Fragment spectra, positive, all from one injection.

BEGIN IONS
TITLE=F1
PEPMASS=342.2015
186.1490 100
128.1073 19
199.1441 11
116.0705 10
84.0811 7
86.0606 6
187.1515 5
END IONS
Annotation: Best ion formula, uncertain: C16H28N3O5+. The call may need more than this one scan. Retention time: 190 s.
Peak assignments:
- m/z 84.0811 C5H10N+
- m/z 86.0606 C4H8NO+
- m/z 116.0705 C5H10NO2+
- m/z 128.1073 C7H14NO+
- m/z 186.1490 C10H20NO2+
- m/z 199.1441 C10H19N2O2+

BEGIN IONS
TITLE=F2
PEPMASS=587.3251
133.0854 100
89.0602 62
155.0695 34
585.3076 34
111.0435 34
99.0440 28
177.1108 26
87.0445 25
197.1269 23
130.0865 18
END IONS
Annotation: Small ions: 89.0602 C4H9O2+, 87.0445 C4H7O2+. Possible markers: 89.0602 (polyethylene glycol unit). No confident formula. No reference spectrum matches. Retention time: 227 s.

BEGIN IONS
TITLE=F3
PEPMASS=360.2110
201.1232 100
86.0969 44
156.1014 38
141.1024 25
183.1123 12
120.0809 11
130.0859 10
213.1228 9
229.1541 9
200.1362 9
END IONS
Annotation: [M+H]+ of C16H29N3O6; a weak lead is Asp-Leu-Ile, CCC(C)C(NC(=O)C(CC(C)C)NC(=O)C(N)CC(=O)O)C(=O)O or something close to it. Retention time: 207 s.
Chance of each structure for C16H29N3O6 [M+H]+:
- Asp-Ile-Ile, CCC(C)C(NC(=O)C(NC(=O)C(N)CC(=O)O)C(C)CC)C(=O)O (11%)
- Asp-Leu-Ile, CCC(C)C(NC(=O)C(CC(C)C)NC(=O)C(N)CC(=O)O)C(=O)O (8%)
- Asp-Leu-Leu, CC(C)CC(NC(=O)C(CC(C)C)NC(=O)C(N)CC(=O)O)C(=O)O (7%)
- Asp-Ile-Leu, CCC(C)C(NC(=O)C(N)CC(=O)O)C(=O)NC(CC(C)C)C(=O)O (7%)
- something else (67%)
Peak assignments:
- m/z 86.0969 C5H12N+
- m/z 120.0809 C8H10N+
- m/z 130.0859 C6H12NO2+
- m/z 141.1024 C7H13N2O+
- m/z 156.1014 C8H14NO2+
- m/z 183.1123 C9H15N2O2+
- m/z 201.1232 C9H17N2O3+
- m/z 213.1228 C10H17N2O3+
- m/z 229.1541 C11H21N2O3+

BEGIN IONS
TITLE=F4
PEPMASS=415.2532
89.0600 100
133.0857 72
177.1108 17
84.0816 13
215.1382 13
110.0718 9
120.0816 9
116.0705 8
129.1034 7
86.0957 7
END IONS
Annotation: Small ions: 129.1034 C6H13N2O+, 120.0816 C8H10N+, 116.0705 C5H10NO2+, 89.0600 C4H9O2+, 86.0957 C5H12N+, 84.0816 C5H10N+. Possible markers: 89.0600 (polyethylene glycol unit). No confident formula. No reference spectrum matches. Retention time: 210 s.

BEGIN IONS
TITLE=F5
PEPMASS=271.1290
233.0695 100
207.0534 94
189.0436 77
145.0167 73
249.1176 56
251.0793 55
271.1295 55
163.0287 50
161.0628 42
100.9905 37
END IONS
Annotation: Probably not a sample metabolite as such: calcium adduct ion, CaC9H24N2O3Na+. Retention time: 224 s.

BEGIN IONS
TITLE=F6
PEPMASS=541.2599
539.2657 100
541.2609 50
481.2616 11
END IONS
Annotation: Best ion formula, uncertain: C22H46KO12+. Another ion of the same compound would help confirm this. Some main peaks are unassigned, so the spectrum may be mixed. Retention time: 224 s.

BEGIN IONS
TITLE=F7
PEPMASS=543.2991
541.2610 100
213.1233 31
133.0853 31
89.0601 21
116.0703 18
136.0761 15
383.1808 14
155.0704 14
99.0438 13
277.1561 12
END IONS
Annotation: Best ion formula, uncertain: C24H47O13+. This scan alone may not settle the call. Some main peaks are unassigned, so the spectrum may be mixed. Retention time: 222 s.

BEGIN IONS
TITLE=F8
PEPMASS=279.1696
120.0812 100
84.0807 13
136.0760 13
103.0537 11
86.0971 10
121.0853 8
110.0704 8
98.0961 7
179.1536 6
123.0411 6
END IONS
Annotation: [M+H]+ of C15H22N2O3; a weak lead is Phenylalanylisoleucine, CCC(C)C(NC(=O)C(N)Cc1ccccc1)C(=O)O or something close to it. Retention time: 213 s.
Chance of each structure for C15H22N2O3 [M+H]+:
- H-Leu-Phe-OH, CC(C)CC(N)C(=O)NC(Cc1ccccc1)C(=O)O (9%)
- Phenylalanylisoleucine, CCC(C)C(NC(=O)C(N)Cc1ccccc1)C(=O)O (9%)
- H-Phe-Leu-OH, CC(C)CC(NC(=O)C(N)Cc1ccccc1)C(=O)O (9%)
- something else (73%)
Peak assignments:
- m/z 84.0807 C5H10N+
- m/z 86.0971 C5H12N+
- m/z 98.0961 C6H12N+
- m/z 103.0537 C8H7+
- m/z 120.0812 C8H10N+
- m/z 136.0760 C8H10NO+
- m/z 179.1536 C11H19N2+

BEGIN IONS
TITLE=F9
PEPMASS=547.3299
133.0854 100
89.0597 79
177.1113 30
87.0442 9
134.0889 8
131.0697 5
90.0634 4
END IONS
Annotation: Likely dodecaethylene glycol, OCCOCCOCCOCCOCCOCCOCCOCCOCCOCCOCCOCCO (C24H50O13, [M+H]+). Retention time: 228 s.
Chance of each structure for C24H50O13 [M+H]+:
- dodecaethylene glycol, OCCOCCOCCOCCOCCOCCOCCOCCOCCOCCOCCOCCO (83%)
- something else (17%)
Peak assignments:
- m/z 87.0442 C4H7O2+
- m/z 89.0597 C4H9O2+ (*CCOCCO)
- m/z 131.0697 C6H11O3+
- m/z 133.0854 C6H13O3+ (*CCOCCOCCO)
- m/z 177.1113 C8H17O4+ (*CCOCCOCCOCCO)

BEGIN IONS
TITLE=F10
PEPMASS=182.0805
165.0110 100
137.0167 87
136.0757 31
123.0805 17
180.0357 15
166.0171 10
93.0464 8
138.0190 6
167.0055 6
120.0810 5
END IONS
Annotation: Best ion formula, uncertain: C9H12NO3+. Some main peaks are unassigned, so the spectrum may be mixed. Retention time: 221 s.

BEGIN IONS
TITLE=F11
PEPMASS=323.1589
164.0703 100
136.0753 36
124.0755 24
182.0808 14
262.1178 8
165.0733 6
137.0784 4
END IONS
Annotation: Best ion formula, uncertain: C16H23N2O5+. Retention time: 220 s.
Peak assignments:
- m/z 124.0755 C7H10NO+
- m/z 136.0753 C8H10NO+
- m/z 164.0703 C9H10NO2+
- m/z 182.0808 C9H12NO3+

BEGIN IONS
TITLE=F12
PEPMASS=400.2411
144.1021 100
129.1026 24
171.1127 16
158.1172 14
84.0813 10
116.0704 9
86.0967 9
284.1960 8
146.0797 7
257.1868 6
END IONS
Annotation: Small ions: 116.0704 C5H10NO2+, 86.0967 C5H12N+, 84.0813 C5H10N+. No confident formula. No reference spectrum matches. Retention time: 189 s.

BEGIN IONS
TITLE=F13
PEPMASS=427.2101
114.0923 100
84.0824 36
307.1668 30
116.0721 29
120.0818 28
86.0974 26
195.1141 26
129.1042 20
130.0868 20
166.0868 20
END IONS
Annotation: Small ions: 120.0818 C8H10N+, 116.0721 C5H10NO2+, 114.0923 C6H12NO+, 86.0974 C5H12N+. Possible markers: 120.0818 (phenylalanine immonium), 86.0974 (leucine or isoleucine immonium). No confident formula. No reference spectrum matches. Retention time: 198 s.

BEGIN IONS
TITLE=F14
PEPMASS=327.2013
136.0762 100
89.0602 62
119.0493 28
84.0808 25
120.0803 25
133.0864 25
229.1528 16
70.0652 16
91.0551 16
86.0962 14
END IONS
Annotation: Small ions: 91.0551 C7H7+, 89.0602 C4H9O2+, 86.0962 C5H12N+, 84.0808 C5H10N+, 70.0652 C4H8N+. Possible markers: 91.0551 (benzyl or tropylium), 89.0602 (polyethylene glycol unit), 84.0808 (lysine or pipecolate immonium). No confident formula. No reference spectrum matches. Retention time: 185 s.

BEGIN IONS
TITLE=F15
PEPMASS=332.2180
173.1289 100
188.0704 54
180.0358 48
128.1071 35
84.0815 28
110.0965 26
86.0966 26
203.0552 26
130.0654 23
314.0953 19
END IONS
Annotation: Ion C15H30N3O5+, likely [M+H]+ of C15H29N3O5; structure open. This scan alone may not settle the call. Retention time: 196 s.
Chance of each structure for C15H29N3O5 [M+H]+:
- Ser-Ile-Ile, CCC(C)C(NC(=O)C(NC(=O)C(N)CO)C(C)CC)C(=O)O (17%)
- Ser-Leu-Leu, CC(C)CC(NC(=O)C(CC(C)C)NC(=O)C(N)CO)C(=O)O (6%)
- Ser-Ile-Leu, CCC(C)C(NC(=O)C(N)CO)C(=O)NC(CC(C)C)C(=O)O (6%)
- Thr-Val-Leu, CC(C)CC(NC(=O)C(NC(=O)C(N)C(C)O)C(C)C)C(=O)O (5%)
- Thr-Val-Ile, CCC(C)C(NC(=O)C(NC(=O)C(N)C(C)O)C(C)C)C(=O)O (5%)
- something else (61%)
Peak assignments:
- m/z 84.0815 C5H10N+
- m/z 86.0966 C5H12N+
- m/z 110.0965 C7H12N+
- m/z 128.1071 C7H14NO+
- m/z 130.0654 C9H8N+
- m/z 173.1289 C8H17N2O2+

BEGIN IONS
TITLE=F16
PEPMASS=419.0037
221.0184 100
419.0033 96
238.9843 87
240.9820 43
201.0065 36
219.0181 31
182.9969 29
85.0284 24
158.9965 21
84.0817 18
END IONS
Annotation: Small ions: 85.0284 C4H5O2+, 84.0817 C5H10N+. Possible markers: 84.0817 (lysine or pipecolate immonium). No confident formula. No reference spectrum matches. Retention time: 178 s.

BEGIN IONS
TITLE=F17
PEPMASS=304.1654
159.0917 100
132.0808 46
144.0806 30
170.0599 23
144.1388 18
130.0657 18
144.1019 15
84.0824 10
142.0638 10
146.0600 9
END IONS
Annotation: [M+H]+ of C16H21N3O3; a weak lead is tryptophylvaline, CC(C)C(NC(=O)C(N)Cc1c[nH]c2ccccc12)C(=O)O or something close to it. Class: Carboxylic acids and derivatives. Retention time: 182 s.
Chance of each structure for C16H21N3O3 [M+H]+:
- tryptophylvaline, CC(C)C(NC(=O)C(N)Cc1c[nH]c2ccccc12)C(=O)O (69%)
- something else (31%)
Peak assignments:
- m/z 130.0657 C9H8N+
- m/z 132.0808 C9H10N+
- m/z 144.0806 C10H10N+
- m/z 144.1019 C7H14NO2+
- m/z 144.1388 C8H18NO+
- m/z 146.0600 C9H8NO+
- m/z 159.0917 C10H11N2+
- m/z 170.0599 C11H8NO+

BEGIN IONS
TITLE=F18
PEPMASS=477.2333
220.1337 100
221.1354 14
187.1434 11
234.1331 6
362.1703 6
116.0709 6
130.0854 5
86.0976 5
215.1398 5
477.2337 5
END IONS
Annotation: Small ions: 116.0709 C5H10NO2+, 86.0976 C5H12N+. No confident formula. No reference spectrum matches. Retention time: 182 s.

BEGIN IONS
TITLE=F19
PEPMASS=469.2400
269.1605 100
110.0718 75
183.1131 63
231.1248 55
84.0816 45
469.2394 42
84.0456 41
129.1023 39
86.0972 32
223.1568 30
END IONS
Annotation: Small ions: 86.0972 C5H12N+, 84.0816 C5H10N+, 84.0456 C4H6NO+. Possible markers: 86.0972 (leucine or isoleucine immonium), 84.0816 (lysine or pipecolate immonium), 84.0456 (glutamate or glutamine fragment). No confident formula. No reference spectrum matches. Retention time: 183 s.

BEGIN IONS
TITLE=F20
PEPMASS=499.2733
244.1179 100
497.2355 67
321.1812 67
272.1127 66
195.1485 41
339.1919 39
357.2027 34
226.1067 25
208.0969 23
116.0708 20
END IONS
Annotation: Small ions: 116.0708 C5H10NO2+. No confident formula. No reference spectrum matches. Retention time: 216 s.

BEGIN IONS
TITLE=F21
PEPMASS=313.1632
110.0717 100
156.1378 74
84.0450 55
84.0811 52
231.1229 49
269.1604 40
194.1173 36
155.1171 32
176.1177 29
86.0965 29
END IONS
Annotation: Small ions: 86.0965 C5H12N+, 84.0811 C5H10N+, 84.0450 C4H6NO+. Possible markers: 86.0965 (leucine or isoleucine immonium), 84.0811 (lysine or pipecolate immonium), 84.0450 (glutamate or glutamine fragment). No confident formula. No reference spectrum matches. Retention time: 183 s.

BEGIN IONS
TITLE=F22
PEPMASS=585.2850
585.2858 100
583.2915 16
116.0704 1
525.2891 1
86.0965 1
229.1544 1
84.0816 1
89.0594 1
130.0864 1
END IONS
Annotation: Small ions: 116.0704 C5H10NO2+, 86.0965 C5H12N+. No confident formula. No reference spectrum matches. Retention time: 229 s.

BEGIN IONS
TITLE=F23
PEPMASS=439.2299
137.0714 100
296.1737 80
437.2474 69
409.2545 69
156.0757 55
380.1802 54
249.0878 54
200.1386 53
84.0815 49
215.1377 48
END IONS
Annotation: Small ions: 84.0815 C5H10N+. Possible markers: 84.0815 (lysine or pipecolate immonium). No confident formula. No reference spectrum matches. Retention time: 206 s.

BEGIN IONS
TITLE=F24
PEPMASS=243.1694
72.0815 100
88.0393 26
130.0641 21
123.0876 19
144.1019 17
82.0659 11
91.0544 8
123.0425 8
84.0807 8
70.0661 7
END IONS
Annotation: Small ions: 88.0393 C3H6NO2+, 84.0807 C5H10N+, 82.0659 C5H8N+, 72.0815 C4H10N+, 70.0661 C4H8N+. No confident formula. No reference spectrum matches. Retention time: 204 s.

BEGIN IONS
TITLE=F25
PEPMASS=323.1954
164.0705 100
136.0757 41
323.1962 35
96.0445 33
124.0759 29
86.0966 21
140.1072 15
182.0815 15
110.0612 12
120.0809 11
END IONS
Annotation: Best ion formula, uncertain: C15H28N2NaO4+. The call may need more than this one scan. Retention time: 222 s.
Peak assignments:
- m/z 86.0966 C5H12N+
- m/z 96.0445 C5H6NO+
- m/z 110.0612 C6H8NO+
- m/z 120.0809 C8H10N+
- m/z 124.0759 C7H10NO+
- m/z 136.0757 C8H10NO+
- m/z 140.1072 C8H14NO+
- m/z 164.0705 C9H10NO2+
- m/z 182.0815 C9H12NO3+
- m/z 323.1962 precursor

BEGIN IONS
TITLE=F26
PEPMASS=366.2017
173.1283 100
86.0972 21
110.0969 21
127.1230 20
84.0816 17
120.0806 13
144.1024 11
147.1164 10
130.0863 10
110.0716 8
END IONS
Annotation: Ion C18H28N3O5+, likely [M+H]+ of C18H27N3O5; structure open. Retention time: 213 s.
Chance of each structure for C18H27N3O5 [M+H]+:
- Ser-Leu-Phe, CC(C)CC(NC(=O)C(N)CO)C(=O)NC(Cc1ccccc1)C(=O)O (7%)
- Leu-Ser-Phe, CC(C)CC(N)C(=O)NC(CO)C(=O)NC(Cc1ccccc1)C(=O)O (4%)
- something else (89%)
Peak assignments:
- m/z 84.0816 C5H10N+
- m/z 86.0972 C5H12N+
- m/z 110.0716 C5H8N3+
- m/z 110.0969 C7H12N+
- m/z 120.0806 C8H10N+
- m/z 127.1230 C7H15N2+
- m/z 130.0863 C6H12NO2+
- m/z 144.1024 C7H14NO2+
- m/z 147.1164 C11H15+
- m/z 173.1283 C8H17N2O2+

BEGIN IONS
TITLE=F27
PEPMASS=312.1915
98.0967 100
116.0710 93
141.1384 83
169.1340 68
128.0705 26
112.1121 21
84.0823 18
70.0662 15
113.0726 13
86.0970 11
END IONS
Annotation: Ranked ion formulas (unconfirmed): C15H26N3O4+, score 0.53. The first would be C15H25N3O4 as [M+H]+. Assuming C15H26N3O4+: fragment formulas: 169.1340 C9H17N2O+, 141.1384 C8H17N2+, 128.0705 C6H10NO2+, 116.0710 C5H10NO2+, 112.1121 C7H14N+, 98.0967 C6H12N+, 86.0970 C5H12N+, 70.0662 C4H8N+. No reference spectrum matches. Retention time: 194 s.

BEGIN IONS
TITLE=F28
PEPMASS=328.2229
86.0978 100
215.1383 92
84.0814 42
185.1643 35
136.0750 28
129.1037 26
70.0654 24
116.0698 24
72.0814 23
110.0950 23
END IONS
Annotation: Best ion formula, uncertain: C16H30N3O4+. Retention time: 195 s.
Chance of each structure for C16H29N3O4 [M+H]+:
- Ile-Val-Pro, CCC(C)C(N)C(=O)NC(C(=O)N1CCCC1C(=O)O)C(C)C (15%)
- Leu-Val-Pro, CC(C)CC(N)C(=O)NC(C(=O)N1CCCC1C(=O)O)C(C)C (12%)
- Val-Ile-Pro, CCC(C)C(NC(=O)C(N)C(C)C)C(=O)N1CCCC1C(=O)O (4%)
- something else (69%)
Peak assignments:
- m/z 70.0654 C4H8N+
- m/z 72.0814 C4H10N+
- m/z 84.0814 C5H10N+
- m/z 86.0978 C5H12N+
- m/z 116.0698 C5H10NO2+
- m/z 129.1037 C6H13N2O+
- m/z 136.0750 C8H10NO+
- m/z 185.1643 C10H21N2O+
- m/z 215.1383 C10H19N2O3+

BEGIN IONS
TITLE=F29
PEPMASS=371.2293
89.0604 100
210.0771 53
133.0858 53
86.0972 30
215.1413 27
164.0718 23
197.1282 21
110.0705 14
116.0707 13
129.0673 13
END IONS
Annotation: Small ions: 116.0707 C5H10NO2+, 89.0604 C4H9O2+, 86.0972 C5H12N+. Possible markers: 89.0604 (polyethylene glycol unit), 86.0972 (leucine or isoleucine immonium). No confident formula. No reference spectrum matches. Retention time: 201 s.

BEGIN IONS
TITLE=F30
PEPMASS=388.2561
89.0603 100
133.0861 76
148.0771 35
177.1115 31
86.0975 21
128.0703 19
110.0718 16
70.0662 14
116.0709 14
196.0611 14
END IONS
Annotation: Best ion formula, uncertain: C16H38NO9+. This scan alone may not settle the call. Retention time: 201 s.
Peak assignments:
- m/z 89.0603 C4H9O2+
- m/z 133.0861 C6H13O3+
- m/z 177.1115 C8H17O4+

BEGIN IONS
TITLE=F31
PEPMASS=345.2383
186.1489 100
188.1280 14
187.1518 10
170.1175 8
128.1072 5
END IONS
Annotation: Ion C17H33N2O5+, likely [M+H]+ of C17H32N2O5; structure open. Class: Carboxylic acids and derivatives. Retention time: 183 s.
Peak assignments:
- m/z 128.1072 C7H14NO+
- m/z 170.1175 C9H16NO2+
- m/z 186.1489 C10H20NO2+
- m/z 188.1280 C9H18NO3+

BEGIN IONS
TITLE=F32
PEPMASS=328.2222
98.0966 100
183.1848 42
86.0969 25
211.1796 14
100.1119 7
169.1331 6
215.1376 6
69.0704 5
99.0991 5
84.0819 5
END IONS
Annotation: Best ion formula, uncertain: C16H30N3O4+. Retention time: 217 s.
Peak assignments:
- m/z 69.0704 C5H9+
- m/z 84.0819 C5H10N+
- m/z 86.0969 C5H12N+
- m/z 98.0966 C6H12N+
- m/z 100.1119 C6H14N+
- m/z 169.1331 C9H17N2O+
- m/z 183.1848 C11H23N2+
- m/z 211.1796 C12H23N2O+

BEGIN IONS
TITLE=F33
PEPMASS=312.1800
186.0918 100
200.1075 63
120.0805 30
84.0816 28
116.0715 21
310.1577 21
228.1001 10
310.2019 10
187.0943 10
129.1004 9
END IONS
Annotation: Best ion formula, uncertain: C16H26NO5+. This scan alone may not settle the call. Retention time: 192 s.
Peak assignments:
- m/z 84.0816 C5H10N+
- m/z 116.0715 C5H10NO2+
- m/z 120.0805 C8H10N+
- m/z 200.1075 C13H14NO+
- m/z 228.1001 C11H16O5+•

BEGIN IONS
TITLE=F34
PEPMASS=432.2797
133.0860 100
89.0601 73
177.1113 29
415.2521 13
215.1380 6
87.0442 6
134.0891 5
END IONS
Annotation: Likely Nonaethylene glycol, OCCOCCOCCOCCOCCOCCOCCOCCOCCO (C18H38O10, [M+NH4]+). Retention time: 209 s.
Chance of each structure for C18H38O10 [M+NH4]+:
- Nonaethylene glycol, OCCOCCOCCOCCOCCOCCOCCOCCOCCO (85%)
- something else (15%)
Peak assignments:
- m/z 87.0442 C4H7O2+
- m/z 89.0601 C4H9O2+ (*CCOCCO)
- m/z 133.0860 C6H13O3+ (*CCOCCOCCO)
- m/z 415.2521 C18H39O10+

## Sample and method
Organism or sample type: Homo sapiens
Acquired on: maXis
Material: feces (swab extract)
Method: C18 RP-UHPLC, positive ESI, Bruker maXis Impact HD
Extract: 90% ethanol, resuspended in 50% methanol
Title: feeding study
